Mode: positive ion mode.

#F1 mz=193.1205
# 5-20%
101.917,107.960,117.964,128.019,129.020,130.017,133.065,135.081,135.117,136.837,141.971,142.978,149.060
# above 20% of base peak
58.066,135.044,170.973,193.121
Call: Low-mass fragments fit 135.081 C9H11O+, 58.066 C3H8N+. No confident formula. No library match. Observed at 2.6 min.

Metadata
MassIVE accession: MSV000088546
